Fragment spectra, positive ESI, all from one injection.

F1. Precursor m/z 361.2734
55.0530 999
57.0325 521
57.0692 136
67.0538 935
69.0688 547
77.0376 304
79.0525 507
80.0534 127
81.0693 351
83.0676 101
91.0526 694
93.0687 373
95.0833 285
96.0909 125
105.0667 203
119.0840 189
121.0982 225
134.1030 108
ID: C23H37O3+; most likely C23H36O3 as [M+H]+. No structure assigned. (p = 0.88). Elutes at 174 s.
Annotated peaks: m/z 55.0530 C4H7+; m/z 57.0325 C3H5O+; m/z 57.0692 C4H9+; m/z 67.0538 C5H7+; m/z 69.0688 C5H9+; m/z 77.0376 C6H5+; m/z 81.0693 C6H9+; m/z 93.0687 C7H9+; m/z 119.0840 C9H11+

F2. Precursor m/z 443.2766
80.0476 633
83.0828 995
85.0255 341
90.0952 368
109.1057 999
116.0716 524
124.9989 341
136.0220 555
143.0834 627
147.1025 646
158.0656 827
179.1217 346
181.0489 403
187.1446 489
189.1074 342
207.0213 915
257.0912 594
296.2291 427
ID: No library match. No confident formula. Low-mass fragments fit 116.0716 C5H10NO2+. Elutes at 191 s.

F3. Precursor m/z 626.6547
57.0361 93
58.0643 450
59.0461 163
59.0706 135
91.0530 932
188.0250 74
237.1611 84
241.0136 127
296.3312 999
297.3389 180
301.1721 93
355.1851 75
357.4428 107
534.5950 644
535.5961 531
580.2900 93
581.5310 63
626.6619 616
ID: [M]+ of C44H84N; a weak lead is benzyl-methyl-dioctadecylazanium, CCCCCCCCCCCCCCCCCC[N+](C)(CCCCCCCCCCCCCCCCCC)Cc1ccccc1 or something close to it. Class: Benzene and substituted derivatives. A better scan would help confirm this. (p = 0.61). Elutes at 359 s.
Annotated peaks: m/z 58.0643 C3H8N+; m/z 91.0530 C7H7+; m/z 296.3312 C20H42N+; m/z 534.5950 C37H76N+ (C7H8 lost); m/z 626.6619 C44H84N+ (precursor)
Possible structures for C44H84N [M]+ (probability): benzyl-methyl-dioctadecylazanium, CCCCCCCCCCCCCCCCCC[N+](C)(CCCCCCCCCCCCCCCCCC)Cc1ccccc1: 61%; none of these: 39%

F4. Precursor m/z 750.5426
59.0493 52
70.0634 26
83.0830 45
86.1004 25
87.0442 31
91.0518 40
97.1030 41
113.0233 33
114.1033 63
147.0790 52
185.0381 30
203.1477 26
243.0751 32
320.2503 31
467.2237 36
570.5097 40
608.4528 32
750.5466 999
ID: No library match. No confident formula. Low-mass fragments fit 113.0233 C5H5O3+, 87.0442 C4H7O2+, 59.0493 C3H7O+. Elutes at 269 s.

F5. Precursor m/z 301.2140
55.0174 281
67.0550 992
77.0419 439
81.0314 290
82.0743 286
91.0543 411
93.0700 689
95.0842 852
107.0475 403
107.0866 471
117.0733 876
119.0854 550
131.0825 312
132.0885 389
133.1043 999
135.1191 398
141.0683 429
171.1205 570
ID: Composition C20H29O2+; not identified further. Some main peaks are unassigned, so the spectrum may be mixed. Elutes at 188 s.

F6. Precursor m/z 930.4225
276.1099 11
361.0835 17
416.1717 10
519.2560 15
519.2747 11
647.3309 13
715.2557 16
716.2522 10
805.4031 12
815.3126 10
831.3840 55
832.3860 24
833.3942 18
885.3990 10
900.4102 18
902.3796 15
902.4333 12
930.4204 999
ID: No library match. No confident formula. Losses from the precursor: CO to 902.4333, CH2O to 900.4102, CH3NO to 885.3990. Elutes at 108 s.

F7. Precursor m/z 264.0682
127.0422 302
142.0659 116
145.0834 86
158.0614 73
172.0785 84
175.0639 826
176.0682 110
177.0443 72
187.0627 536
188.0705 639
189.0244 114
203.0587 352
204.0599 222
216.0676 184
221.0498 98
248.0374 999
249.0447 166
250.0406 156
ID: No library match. Candidate ion formulas, none certain: C13H14NO3S+ (86% of fragment height). If right, neutral C13H13NO3S, [M+H]+. Assuming C13H14NO3S+: assigned ions: 248.0374 C12H10NO3S+, 188.0705 C11H10NO2+, 142.0659 C10H8N+. Elutes at 74 s.

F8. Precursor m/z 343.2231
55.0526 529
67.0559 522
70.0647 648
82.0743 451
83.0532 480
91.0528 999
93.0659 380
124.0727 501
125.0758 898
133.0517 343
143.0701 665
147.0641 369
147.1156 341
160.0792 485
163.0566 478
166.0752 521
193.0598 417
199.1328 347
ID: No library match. No confident formula. Low-mass fragments fit 70.0647 C4H8N+. Often a marker: 70.0647 (proline immonium); isomers are possible. Elutes at 212 s.

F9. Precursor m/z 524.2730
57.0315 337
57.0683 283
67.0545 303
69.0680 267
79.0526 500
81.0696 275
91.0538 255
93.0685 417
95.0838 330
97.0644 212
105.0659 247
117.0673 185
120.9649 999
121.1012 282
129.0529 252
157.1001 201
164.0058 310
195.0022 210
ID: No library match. No confident formula. Low-mass fragments fit 121.1012 C9H13+, 67.0545 C5H7+. Elutes at 174 s.

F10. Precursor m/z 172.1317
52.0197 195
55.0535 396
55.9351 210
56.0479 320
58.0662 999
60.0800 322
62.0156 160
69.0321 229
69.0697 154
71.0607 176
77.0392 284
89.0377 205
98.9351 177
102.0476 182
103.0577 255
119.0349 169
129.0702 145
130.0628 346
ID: Best ion formula, uncertain: C9H18NO2+. (p = 0.85). Elutes at 71 s.
Annotated peaks: m/z 55.0535 C4H7+; m/z 56.0479 C3H6N+; m/z 58.0662 C3H8N+; m/z 60.0800 C3H10N+; m/z 69.0321 C4H5O+; m/z 69.0697 C5H9+; m/z 77.0392 C6H5+ (C3H13NO2 lost); m/z 89.0377 C7H5+ (C2H13NO2 lost)

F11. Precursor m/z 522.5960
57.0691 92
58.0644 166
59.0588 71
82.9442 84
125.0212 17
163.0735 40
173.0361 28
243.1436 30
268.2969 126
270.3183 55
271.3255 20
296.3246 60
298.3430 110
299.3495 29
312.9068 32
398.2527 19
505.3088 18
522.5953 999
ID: Best ion formula, uncertain: C36H76N+. Elutes at 312 s.

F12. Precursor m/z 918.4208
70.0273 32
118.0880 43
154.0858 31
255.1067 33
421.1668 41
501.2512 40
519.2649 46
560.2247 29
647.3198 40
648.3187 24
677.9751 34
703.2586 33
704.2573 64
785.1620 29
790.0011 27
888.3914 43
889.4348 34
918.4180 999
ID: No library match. No confident formula. Low-mass fragments fit 70.0273 C3H4NO+. Elutes at 103 s.

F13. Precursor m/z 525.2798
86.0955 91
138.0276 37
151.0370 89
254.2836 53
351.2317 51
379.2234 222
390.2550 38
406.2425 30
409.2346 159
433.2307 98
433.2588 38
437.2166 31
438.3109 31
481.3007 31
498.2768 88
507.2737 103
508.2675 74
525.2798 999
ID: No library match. No confident formula. Losses from the precursor: H2O to 507.2737, C6H10O4 to 379.2234. Low-mass fragments fit 86.0955 C5H12N+. Often a marker: 86.0955 (leucine or isoleucine immonium); isomers are possible. Elutes at 247 s.

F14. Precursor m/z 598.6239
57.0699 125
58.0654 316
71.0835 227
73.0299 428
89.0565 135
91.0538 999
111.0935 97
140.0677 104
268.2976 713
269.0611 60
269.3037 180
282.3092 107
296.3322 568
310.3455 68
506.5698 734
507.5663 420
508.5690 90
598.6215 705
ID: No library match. Candidate ion formulas, none certain: C42H80N+ (50% of fragment height). Low-mass fragments fit 58.0654 C3H8N+, 57.0699 C4H9+. Elutes at 340 s.

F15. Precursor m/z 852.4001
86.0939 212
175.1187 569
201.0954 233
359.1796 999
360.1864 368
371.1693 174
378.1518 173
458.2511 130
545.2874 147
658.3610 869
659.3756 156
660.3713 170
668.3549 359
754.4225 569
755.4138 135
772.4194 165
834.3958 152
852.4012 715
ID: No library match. No confident formula. Losses from the precursor: H2O to 834.3958, H3PO4 to 754.4225. Elutes at 110 s.

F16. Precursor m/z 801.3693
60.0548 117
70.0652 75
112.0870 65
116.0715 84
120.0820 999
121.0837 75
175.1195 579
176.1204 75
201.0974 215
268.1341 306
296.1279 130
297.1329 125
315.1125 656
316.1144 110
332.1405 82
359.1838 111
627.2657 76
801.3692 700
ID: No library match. No confident formula. Low-mass fragments fit 116.0715 C5H10NO2+, 70.0652 C4H8N+. Elutes at 138 s.

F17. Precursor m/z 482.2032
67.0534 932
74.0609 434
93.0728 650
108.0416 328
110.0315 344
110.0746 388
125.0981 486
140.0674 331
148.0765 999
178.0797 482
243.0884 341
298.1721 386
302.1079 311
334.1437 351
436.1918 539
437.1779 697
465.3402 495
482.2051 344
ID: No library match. No confident formula. Low-mass fragments fit 74.0609 C3H8NO+. Elutes at 143 s.

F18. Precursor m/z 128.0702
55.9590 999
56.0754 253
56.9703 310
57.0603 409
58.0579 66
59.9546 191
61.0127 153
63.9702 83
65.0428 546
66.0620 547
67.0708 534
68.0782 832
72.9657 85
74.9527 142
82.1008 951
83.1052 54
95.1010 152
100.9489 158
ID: Best ion formula, uncertain: C6H10NO2+. A better scan would help confirm this. Some main peaks are unassigned, so the spectrum may be mixed. Elutes at 19 s.

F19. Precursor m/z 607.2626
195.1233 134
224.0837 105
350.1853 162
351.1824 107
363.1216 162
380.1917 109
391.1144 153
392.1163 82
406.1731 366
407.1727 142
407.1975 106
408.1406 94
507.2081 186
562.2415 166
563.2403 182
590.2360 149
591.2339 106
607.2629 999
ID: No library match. No confident formula. Losses from the precursor: NH3 to 590.2360, CH3NO to 562.2415. Elutes at 140 s.

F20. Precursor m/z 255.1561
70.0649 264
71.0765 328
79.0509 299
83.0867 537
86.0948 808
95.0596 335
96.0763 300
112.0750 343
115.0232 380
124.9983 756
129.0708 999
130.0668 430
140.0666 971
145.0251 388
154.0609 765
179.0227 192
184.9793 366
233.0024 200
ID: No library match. No confident formula. Low-mass fragments fit 86.0948 C5H12N+, 83.0867 C6H11+, 70.0649 C4H8N+. Often a marker: 86.0948 (leucine or isoleucine immonium), 70.0649 (proline immonium); isomers are possible. Elutes at 111 s.

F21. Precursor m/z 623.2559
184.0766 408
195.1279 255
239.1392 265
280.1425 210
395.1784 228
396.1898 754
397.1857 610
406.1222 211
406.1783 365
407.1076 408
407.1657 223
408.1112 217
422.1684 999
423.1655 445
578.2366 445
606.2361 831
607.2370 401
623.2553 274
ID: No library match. No confident formula. Losses from the precursor: CH3NO to 578.2366. Elutes at 129 s.

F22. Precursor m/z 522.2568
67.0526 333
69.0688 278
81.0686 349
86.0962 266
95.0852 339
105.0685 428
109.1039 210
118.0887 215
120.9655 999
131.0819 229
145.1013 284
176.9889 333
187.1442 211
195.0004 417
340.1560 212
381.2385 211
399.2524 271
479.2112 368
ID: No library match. No confident formula. Losses from the precursor: C2H8NO4P to 381.2385. Low-mass fragments fit 145.1013 C11H13+, 86.0962 C5H12N+, 69.0688 C5H9+. Often a marker: 86.0962 (leucine or isoleucine immonium); isomers are possible. Elutes at 167 s.

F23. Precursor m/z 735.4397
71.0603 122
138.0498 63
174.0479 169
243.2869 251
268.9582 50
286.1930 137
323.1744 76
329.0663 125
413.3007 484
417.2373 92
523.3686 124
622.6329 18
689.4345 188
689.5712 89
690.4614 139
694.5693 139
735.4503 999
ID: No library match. No confident formula. Losses from the precursor: CH2O2 to 689.4345. Low-mass fragments fit 71.0603 C3H7N2+. Elutes at 357 s.

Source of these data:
Source given for the study: Marine sponges, algae and tunicates
Study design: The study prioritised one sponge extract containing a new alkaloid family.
Material: marine sponge n-BuOH extract
Method: UPLC-QTOF MS/MS, Agilent 6545
Extract: n-BuOH partition of EtOH extract
Project: Marine Specimens Lab
